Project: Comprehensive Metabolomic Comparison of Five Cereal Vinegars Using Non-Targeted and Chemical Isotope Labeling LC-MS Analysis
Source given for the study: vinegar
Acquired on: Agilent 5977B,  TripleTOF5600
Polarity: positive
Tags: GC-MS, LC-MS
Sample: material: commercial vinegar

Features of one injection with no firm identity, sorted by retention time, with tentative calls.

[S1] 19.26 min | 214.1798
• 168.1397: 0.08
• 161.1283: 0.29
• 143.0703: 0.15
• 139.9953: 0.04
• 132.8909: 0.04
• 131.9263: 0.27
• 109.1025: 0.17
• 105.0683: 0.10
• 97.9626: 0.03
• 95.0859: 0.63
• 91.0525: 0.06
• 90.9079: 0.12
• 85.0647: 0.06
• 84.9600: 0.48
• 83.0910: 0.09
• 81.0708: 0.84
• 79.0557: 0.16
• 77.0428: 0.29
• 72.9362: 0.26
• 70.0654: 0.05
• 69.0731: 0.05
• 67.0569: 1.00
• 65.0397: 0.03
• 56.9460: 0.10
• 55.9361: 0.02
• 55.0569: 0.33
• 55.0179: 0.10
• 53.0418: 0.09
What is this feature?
Ion formula C12H24NO2+; adduct and structure open. Some main peaks are unassigned, so the spectrum may be mixed.

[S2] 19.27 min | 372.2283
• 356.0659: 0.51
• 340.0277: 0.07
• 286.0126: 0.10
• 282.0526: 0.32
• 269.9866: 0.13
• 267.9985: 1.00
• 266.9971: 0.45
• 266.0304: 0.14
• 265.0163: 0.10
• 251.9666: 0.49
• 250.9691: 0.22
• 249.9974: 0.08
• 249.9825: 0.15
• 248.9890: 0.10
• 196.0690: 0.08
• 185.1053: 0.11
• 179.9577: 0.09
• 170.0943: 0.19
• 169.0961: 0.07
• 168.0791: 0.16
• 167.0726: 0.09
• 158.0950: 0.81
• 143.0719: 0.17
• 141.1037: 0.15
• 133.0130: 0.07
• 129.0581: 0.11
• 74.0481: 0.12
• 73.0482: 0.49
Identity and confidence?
Ion formula probably C21H30N3O3+. Some main peaks are unassigned, so the spectrum may be mixed.

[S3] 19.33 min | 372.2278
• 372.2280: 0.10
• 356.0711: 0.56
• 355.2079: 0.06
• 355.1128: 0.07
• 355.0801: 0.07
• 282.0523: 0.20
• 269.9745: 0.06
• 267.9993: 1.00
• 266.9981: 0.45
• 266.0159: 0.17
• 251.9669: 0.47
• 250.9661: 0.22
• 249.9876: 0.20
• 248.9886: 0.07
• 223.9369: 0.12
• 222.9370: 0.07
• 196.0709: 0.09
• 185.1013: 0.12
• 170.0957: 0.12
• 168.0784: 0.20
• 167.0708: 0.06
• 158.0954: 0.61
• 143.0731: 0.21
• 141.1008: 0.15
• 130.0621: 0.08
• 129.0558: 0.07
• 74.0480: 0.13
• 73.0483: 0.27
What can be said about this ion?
Ion formula probably C21H30N3O3+. Some main peaks are unassigned, so the spectrum may be mixed.

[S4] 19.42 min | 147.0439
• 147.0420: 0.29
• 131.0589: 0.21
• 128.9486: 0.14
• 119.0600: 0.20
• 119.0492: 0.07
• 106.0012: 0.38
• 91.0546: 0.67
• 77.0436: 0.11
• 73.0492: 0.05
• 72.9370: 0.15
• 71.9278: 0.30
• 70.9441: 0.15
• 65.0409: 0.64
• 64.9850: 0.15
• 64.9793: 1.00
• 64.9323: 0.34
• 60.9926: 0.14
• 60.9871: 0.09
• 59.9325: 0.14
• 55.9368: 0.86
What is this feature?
Ion formula probably C9H7O2+. Some main peaks are unassigned, so the spectrum may be mixed.

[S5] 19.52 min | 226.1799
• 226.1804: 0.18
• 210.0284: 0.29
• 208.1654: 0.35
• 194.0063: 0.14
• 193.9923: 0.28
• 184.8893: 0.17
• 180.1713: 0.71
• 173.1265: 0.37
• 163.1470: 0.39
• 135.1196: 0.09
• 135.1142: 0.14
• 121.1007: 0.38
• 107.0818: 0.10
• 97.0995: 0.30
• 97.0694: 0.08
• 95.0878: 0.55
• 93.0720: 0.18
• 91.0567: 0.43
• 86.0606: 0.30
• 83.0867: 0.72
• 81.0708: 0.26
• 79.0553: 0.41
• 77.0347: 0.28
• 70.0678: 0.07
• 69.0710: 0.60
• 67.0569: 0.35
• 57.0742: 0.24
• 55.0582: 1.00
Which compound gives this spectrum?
Ion formula C13H24NO2+; adduct and structure open. A better scan would help confirm this. Some main peaks are unassigned, so the spectrum may be mixed.

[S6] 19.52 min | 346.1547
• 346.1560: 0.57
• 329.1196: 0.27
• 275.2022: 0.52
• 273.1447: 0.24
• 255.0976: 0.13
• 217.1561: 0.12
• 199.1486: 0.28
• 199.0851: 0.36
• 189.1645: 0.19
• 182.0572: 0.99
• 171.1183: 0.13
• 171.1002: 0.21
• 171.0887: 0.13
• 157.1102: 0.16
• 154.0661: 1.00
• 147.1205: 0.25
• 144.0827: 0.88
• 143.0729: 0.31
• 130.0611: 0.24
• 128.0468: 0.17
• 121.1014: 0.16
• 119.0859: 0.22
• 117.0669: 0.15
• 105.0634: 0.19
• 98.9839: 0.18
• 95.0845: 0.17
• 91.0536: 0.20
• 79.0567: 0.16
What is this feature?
C21H20N3O2+; most likely C21H19N3O2 as [M+H]+. No structure assigned.

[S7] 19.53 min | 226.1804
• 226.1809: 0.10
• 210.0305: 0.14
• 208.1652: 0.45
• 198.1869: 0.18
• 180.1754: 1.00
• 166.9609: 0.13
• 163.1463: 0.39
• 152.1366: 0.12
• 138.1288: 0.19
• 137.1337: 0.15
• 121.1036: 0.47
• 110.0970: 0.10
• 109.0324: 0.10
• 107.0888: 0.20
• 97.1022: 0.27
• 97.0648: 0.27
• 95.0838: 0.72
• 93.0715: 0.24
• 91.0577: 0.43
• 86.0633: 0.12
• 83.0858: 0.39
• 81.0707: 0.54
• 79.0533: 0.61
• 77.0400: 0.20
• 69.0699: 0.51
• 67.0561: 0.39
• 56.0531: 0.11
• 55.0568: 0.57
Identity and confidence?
Ion formula C13H24NO2+; adduct and structure open. A better scan would help confirm this. Some main peaks are unassigned, so the spectrum may be mixed.

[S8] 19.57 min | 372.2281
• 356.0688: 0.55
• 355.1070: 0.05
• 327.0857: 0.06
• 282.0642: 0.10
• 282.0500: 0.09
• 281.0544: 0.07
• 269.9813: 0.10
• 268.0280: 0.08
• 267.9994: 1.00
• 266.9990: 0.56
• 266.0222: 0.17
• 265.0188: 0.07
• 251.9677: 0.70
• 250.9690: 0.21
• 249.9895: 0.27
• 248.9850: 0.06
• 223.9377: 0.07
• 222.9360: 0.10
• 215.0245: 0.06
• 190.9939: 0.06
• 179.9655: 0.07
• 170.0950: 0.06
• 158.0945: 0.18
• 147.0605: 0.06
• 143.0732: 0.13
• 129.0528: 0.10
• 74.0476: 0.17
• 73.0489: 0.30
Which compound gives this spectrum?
Ion formula probably C21H30N3O3+. Some main peaks are unassigned, so the spectrum may be mixed.

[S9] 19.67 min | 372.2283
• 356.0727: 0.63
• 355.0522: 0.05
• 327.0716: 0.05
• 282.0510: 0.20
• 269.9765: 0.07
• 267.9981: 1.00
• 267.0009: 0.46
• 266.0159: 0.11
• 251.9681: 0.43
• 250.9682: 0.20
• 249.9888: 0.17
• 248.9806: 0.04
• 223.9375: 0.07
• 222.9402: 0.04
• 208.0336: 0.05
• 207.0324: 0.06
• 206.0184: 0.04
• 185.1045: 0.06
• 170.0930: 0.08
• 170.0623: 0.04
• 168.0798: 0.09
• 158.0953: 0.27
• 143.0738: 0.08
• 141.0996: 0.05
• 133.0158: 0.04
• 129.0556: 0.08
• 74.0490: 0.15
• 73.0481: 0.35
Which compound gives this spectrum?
Ion formula probably C21H30N3O3+. Some main peaks are unassigned, so the spectrum may be mixed.

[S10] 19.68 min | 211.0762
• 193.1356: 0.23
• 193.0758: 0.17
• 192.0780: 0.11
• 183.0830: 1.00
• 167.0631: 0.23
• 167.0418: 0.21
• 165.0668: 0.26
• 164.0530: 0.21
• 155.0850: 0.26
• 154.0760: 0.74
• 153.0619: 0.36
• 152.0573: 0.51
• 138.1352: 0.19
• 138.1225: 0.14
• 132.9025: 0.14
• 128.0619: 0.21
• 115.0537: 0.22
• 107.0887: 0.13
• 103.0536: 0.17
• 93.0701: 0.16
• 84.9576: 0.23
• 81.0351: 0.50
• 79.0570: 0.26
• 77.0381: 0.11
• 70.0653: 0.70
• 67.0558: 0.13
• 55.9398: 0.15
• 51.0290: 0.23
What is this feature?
Neutral losses: CO to 183.0830. By mass alone: 155.0850 C12H11+, 115.0537 C9H7+, 103.0536 C8H7+, 77.0381 C6H5+, 70.0653 C4H8N+. Commonly read as 70.0653 (proline immonium), though other structures fit. Formula: undetermined. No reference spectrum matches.

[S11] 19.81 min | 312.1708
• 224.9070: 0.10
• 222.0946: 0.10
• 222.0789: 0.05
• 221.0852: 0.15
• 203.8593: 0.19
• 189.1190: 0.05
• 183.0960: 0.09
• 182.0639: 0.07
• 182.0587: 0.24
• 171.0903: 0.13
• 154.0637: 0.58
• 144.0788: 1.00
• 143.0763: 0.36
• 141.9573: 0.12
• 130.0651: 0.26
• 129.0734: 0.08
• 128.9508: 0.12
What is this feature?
Ion formula probably C18H22N3O2+. A better scan would help confirm this. Some main peaks are unassigned, so the spectrum may be mixed.

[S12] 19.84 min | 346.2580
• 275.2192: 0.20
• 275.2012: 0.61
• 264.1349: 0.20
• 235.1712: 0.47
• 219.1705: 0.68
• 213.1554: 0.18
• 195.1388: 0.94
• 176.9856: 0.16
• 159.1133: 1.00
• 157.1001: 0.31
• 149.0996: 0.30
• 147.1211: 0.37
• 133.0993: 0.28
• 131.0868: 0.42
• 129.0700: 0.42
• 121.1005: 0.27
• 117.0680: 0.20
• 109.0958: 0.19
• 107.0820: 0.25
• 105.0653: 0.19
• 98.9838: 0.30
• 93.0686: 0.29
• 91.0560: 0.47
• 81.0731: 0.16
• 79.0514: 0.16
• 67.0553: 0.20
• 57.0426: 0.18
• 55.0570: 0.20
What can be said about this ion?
Ion formula probably C18H36NO5+. Another ion of the same compound would help confirm this. Some main peaks are unassigned, so the spectrum may be mixed.

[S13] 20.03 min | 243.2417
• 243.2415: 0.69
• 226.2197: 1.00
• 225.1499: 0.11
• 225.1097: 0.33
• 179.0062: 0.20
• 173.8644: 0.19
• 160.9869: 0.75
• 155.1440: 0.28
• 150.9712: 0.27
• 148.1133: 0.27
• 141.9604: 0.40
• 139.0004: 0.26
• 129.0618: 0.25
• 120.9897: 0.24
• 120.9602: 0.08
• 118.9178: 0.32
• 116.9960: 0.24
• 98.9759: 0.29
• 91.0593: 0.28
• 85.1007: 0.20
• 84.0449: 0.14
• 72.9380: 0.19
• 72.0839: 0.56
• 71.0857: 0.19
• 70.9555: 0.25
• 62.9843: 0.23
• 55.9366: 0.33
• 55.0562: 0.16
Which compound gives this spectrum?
By mass alone: 85.1007 C6H13+, 71.0857 C5H11+. Formula: undetermined. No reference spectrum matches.

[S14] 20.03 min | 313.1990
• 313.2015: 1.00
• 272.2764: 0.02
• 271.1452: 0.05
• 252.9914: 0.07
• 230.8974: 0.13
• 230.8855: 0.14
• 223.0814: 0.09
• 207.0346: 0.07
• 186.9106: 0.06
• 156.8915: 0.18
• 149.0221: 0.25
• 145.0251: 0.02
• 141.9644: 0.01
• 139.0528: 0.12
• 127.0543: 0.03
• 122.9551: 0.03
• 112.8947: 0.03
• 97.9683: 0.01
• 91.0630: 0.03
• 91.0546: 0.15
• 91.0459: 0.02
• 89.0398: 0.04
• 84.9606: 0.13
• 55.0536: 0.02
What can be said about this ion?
By mass alone: 127.0543 C10H7+, 91.0546 C7H7+, 55.0536 C4H7+. Commonly read as 91.0546 (benzyl or tropylium), though other structures fit. Formula: undetermined. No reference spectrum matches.

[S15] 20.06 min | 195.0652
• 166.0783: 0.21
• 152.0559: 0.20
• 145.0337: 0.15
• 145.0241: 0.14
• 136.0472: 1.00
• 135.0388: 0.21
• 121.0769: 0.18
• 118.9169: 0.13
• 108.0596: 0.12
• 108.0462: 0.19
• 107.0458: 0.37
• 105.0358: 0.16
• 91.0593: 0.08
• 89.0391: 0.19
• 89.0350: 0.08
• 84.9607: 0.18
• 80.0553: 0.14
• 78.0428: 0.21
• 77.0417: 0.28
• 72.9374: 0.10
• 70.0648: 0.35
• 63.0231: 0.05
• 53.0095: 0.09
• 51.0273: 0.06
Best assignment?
By mass alone: 89.0391 C7H5+. Formula: undetermined. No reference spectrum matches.

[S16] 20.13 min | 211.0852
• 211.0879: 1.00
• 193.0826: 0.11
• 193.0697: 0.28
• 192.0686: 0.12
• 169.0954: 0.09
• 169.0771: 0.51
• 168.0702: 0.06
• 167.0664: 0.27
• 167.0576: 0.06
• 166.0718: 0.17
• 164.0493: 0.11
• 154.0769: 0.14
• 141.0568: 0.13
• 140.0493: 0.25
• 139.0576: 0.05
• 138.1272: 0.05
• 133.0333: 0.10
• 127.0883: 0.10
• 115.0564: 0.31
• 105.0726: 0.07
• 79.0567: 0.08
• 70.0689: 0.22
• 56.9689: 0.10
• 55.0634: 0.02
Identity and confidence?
Ion formula C13H11N2O+; adduct and structure open. A better scan would help confirm this.

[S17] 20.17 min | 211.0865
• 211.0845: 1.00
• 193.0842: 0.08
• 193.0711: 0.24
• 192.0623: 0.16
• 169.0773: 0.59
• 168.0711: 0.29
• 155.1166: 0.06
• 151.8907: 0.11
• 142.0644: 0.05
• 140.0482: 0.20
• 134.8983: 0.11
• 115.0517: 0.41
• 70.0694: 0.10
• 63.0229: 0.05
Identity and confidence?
Neutral losses: C2H2O to 169.0773. By mass alone: 63.0229 C5H3+. Formula: undetermined. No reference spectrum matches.

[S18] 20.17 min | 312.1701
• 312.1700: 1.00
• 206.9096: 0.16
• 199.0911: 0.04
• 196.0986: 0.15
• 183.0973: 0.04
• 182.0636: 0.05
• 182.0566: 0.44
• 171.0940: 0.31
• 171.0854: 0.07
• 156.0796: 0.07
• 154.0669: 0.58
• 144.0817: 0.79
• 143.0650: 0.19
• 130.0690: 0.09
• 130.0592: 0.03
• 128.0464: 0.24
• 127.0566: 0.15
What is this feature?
Ion formula probably C18H22N3O2+. A better scan would help confirm this.

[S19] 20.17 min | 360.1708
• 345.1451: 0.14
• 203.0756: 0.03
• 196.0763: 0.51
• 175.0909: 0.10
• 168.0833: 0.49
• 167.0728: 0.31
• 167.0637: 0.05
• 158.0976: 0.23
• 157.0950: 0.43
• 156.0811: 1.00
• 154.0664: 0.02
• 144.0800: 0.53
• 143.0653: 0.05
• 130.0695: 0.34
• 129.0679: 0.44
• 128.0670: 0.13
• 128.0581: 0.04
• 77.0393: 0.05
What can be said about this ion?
By mass alone: 158.0976 C11H12N+, 156.0811 C11H10N+, 77.0393 C6H5+. Formula: undetermined. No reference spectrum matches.
